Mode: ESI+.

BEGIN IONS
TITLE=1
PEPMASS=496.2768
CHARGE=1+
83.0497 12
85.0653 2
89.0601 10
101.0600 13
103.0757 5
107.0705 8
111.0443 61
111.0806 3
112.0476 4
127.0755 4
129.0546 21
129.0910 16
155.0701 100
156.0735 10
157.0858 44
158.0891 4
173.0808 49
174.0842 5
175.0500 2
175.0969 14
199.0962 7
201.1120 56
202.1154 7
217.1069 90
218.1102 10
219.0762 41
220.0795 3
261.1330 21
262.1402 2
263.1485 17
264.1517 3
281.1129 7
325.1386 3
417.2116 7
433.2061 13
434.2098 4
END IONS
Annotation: Ion formula probably C22H42NO11+. Confidence 0.55. Retention time: 257 s.
Annotated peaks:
- m/z 433.2061 C20H33O10+ (loss of C2H9NO)
- m/z 417.2116 C20H33O9+ (loss of C2H9NO2)
- m/z 263.1485 C12H23O6+
- m/z 261.1330 C12H21O6+
- m/z 217.1069 C10H17O5+
- m/z 201.1120 C10H17O4+
- m/z 199.0962 C10H15O4+
- m/z 175.0969 C8H15O4+
- m/z 157.0858 C8H13O3+
- m/z 129.0910 C7H13O2+
- m/z 129.0546 C6H9O3+
- m/z 111.0443 C6H7O2+
- m/z 107.0705 C4H11O3+
- m/z 103.0757 C5H11O2+
- m/z 101.0600 C5H9O2+
- m/z 89.0601 C4H9O2+
- m/z 83.0497 C5H7O+

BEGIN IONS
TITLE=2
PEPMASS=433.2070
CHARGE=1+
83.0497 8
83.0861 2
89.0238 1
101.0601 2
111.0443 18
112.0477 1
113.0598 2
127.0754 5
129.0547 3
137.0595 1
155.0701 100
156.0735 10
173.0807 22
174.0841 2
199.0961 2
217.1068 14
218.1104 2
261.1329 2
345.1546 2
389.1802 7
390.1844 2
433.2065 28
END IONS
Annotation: Tentatively 1,4,7,14,17,20-hexaoxacyclohexacosane-8,13,21,26-tetrone, O=C1CCCCC(=O)OCCOCCOC(=O)CCCCC(=O)OCCOCCO1 (C20H32O10, [M+H]+). Likely class: Carboxylic acids and derivatives. Confidence 0.67. Retention time: 257 s.
Candidates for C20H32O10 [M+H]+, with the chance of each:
- 1,4,7,14,17,20-hexaoxacyclohexacosane-8,13,21,26-tetrone, O=C1CCCCC(=O)OCCOCCOC(=O)CCCCC(=O)OCCOCCO1, p=67%
- something else, p=33%
Annotated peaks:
- m/z 433.2065 precursor
- m/z 389.1802 C18H29O9+ (loss of C2H4O)
- m/z 217.1068 C10H17O5+
- m/z 127.0754 C7H11O2+
- m/z 111.0443 C6H7O2+
- m/z 83.0497 C5H7O+

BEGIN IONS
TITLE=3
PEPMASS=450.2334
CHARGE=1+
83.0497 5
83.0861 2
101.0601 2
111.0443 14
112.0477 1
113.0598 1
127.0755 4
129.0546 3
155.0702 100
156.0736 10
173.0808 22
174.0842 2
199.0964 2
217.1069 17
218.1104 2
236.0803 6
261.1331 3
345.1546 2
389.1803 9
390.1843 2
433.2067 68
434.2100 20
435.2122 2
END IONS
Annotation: [M+NH4]+ of C20H32O10, probably 1,4,7,14,17,20-hexaoxacyclohexacosane-8,13,21,26-tetrone, O=C1CCCCC(=O)OCCOCCOC(=O)CCCCC(=O)OCCOCCO1. Likely class: Carboxylic acids and derivatives. Confidence 0.74. Retention time: 258 s.
Candidates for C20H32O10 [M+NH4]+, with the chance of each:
- 1,4,7,14,17,20-hexaoxacyclohexacosane-8,13,21,26-tetrone, O=C1CCCCC(=O)OCCOCCOC(=O)CCCCC(=O)OCCOCCO1, p=74%
- something else, p=26%
Annotated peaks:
- m/z 433.2067 C20H33O10+ (loss of NH3)
- m/z 389.1803 C18H29O9+ (loss of C2H7NO)
- m/z 217.1069 C10H17O5+
- m/z 111.0443 C6H7O2+
- m/z 83.0497 C5H7O+

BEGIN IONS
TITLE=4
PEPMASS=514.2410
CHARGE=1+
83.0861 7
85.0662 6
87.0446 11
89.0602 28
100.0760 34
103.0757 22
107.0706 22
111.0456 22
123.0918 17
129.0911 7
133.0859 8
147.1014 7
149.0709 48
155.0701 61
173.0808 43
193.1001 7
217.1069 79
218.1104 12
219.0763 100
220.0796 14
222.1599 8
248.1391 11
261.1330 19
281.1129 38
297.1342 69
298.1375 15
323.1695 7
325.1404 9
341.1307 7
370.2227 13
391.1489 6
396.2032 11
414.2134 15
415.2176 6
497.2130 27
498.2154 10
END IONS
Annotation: Ion formula probably C23H36N3O10+. The call may need more than this one scan. Confidence 0.58. Retention time: 259 s.
Annotated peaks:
- m/z 497.2130 C23H33N2O10+ (loss of NH3)
- m/z 325.1404 C15H21N2O6+ (loss of C8H15NO4)
- m/z 323.1695 C14H27O8+ (loss of C9H9N3O2)
- m/z 297.1342 C15H21O6+
- m/z 281.1129 C13H17N2O5+
- m/z 261.1330 C12H21O6+
- m/z 248.1391 C13H18N3O2+
- m/z 222.1599 C12H20N3O+
- m/z 219.0763 C11H11N2O3+
- m/z 217.1069 C10H17O5+
- m/z 193.1001 C15H13+
- m/z 149.0709 C8H9N2O+
- m/z 147.1014 C7H15O3+
- m/z 133.0859 C6H13O3+
- m/z 129.0911 C7H13O2+
- m/z 123.0918 C7H11N2+
- m/z 111.0456 C6H7O2+
- m/z 107.0706 C4H11O3+
- m/z 103.0757 C5H11O2+
- m/z 100.0760 C5H10NO+
- m/z 89.0602 C4H9O2+
- m/z 87.0446 C4H7O2+
- m/z 85.0662 C5H9O+
- m/z 83.0861 C6H11+

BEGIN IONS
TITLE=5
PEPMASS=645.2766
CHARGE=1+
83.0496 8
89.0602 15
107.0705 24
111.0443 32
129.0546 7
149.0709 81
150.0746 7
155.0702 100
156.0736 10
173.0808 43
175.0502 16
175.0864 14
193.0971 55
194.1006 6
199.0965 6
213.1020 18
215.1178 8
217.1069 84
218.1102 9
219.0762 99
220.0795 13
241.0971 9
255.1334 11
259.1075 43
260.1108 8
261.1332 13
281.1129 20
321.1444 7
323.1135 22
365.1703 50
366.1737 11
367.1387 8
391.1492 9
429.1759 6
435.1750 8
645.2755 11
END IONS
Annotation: Ion formula probably C28H46NaO15+. Another ion of the same compound would help confirm this. Confidence 0.61. Retention time: 260 s.
Annotated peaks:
- m/z 645.2755 precursor
- m/z 435.1750 C15H31O14+
- m/z 391.1492 C13H27O13+
- m/z 129.0546 C6H9O3+
- m/z 111.0443 C6H7O2+
- m/z 107.0705 C4H11O3+
- m/z 89.0602 C4H9O2+
- m/z 83.0496 C5H7O+

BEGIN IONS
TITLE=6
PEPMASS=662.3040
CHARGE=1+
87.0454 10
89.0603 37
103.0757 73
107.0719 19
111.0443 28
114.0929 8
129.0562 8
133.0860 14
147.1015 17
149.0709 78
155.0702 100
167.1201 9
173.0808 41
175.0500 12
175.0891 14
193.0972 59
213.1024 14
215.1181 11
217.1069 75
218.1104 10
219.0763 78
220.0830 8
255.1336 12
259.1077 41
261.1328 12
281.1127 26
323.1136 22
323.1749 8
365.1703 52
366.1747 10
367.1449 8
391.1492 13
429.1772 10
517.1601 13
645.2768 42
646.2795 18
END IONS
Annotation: Ion formula probably C31H44N5O11+. Confidence 0.63. Retention time: 261 s.
Annotated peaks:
- m/z 645.2768 C31H41N4O11+ (loss of NH3)
- m/z 517.1601 C23H25N4O10+ (loss of C8H19NO)
- m/z 259.1077 C14H15N2O3+
- m/z 255.1336 C12H19N2O4+
- m/z 219.0763 C11H11N2O3+
- m/z 215.1181 C13H15N2O+
- m/z 213.1024 C13H13N2O+
- m/z 193.0972 C10H13N2O2+
- m/z 175.0891 C10H11N2O+
- m/z 175.0500 C9H7N2O2+
- m/z 167.1201 C9H15N2O+
- m/z 149.0709 C8H9N2O+
- m/z 147.1015 C7H15O3+
- m/z 133.0860 C6H13O3+
- m/z 129.0562 C6H9O3+
- m/z 114.0929 C6H12NO+
- m/z 111.0443 C6H7O2+
- m/z 107.0719 C4H11O3+
- m/z 103.0757 C5H11O2+
- m/z 89.0603 C4H9O2+
- m/z 87.0454 C4H7O2+

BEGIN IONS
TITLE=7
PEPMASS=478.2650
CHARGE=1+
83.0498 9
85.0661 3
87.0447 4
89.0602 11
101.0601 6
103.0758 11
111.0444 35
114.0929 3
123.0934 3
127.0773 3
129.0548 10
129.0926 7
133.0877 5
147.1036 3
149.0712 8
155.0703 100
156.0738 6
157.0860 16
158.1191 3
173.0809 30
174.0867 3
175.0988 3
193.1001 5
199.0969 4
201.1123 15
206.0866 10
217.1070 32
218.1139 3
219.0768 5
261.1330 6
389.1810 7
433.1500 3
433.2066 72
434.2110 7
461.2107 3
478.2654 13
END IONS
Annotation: Ion C22H40NO10+, likely [M+NH4]+ of C22H36O10; structure open. This scan alone may not settle the call. Confidence 0.73. Retention time: 261 s.
Annotated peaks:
- m/z 478.2654 precursor
- m/z 433.2066 C20H33O10+ (loss of C2H7N)
- m/z 389.1810 C18H29O9+ (loss of C4H11NO)
- m/z 261.1330 C12H21O6+
- m/z 217.1070 C10H17O5+
- m/z 201.1123 C10H17O4+
- m/z 199.0969 C10H15O4+
- m/z 193.1001 C15H13+
- m/z 157.0860 C8H13O3+
- m/z 133.0877 C6H13O3+
- m/z 129.0926 C7H13O2+
- m/z 129.0548 C6H9O3+
- m/z 111.0444 C6H7O2+
- m/z 103.0758 C5H11O2+
- m/z 101.0601 C5H9O2+
- m/z 89.0602 C4H9O2+
- m/z 87.0447 C4H7O2+
- m/z 83.0498 C5H7O+

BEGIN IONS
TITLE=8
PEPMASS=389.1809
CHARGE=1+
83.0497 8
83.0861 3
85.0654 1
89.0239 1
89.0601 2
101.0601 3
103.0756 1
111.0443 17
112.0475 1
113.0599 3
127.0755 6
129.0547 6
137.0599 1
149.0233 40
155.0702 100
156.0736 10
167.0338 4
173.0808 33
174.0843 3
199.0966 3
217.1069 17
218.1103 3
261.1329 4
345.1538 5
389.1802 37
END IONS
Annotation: Tentatively 1,4,7,14,17-pentaoxacyclotricosane-8,13,18,23-tetrone, O=C1CCCCC(=O)OCCOC(=O)CCCCC(=O)OCCOCCO1 or a related isomer (C18H28O9, [M+H]+). Confidence 0.52. Retention time: 262 s.
Candidates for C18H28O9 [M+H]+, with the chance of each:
- 1,4,7,14,17-pentaoxacyclotricosane-8,13,18,23-tetrone, O=C1CCCCC(=O)OCCOC(=O)CCCCC(=O)OCCOCCO1, p=38%
- something else, p=62%
Annotated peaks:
- m/z 389.1802 precursor
- m/z 345.1538 C16H25O8+ (loss of C2H4O)
- m/z 217.1069 C10H17O5+ (loss of C8H12O4)
- m/z 167.0338 C8H7O4+
- m/z 149.0233 C8H5O3+
- m/z 129.0547 C6H9O3+
- m/z 127.0755 C7H11O2+
- m/z 111.0443 C6H7O2+
- m/z 83.0497 C5H7O+

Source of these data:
Species: Homo sapiens
MS platform: Q Exactive
Preparation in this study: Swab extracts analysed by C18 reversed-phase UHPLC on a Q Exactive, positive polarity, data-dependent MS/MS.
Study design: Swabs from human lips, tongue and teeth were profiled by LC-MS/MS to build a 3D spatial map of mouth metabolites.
Material: mouth swab
Method: C18 RP-UHPLC, Q Exactive, positive mode
Title: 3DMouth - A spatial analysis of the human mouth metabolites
Tags: Human, Swab, Mouth, Teeth
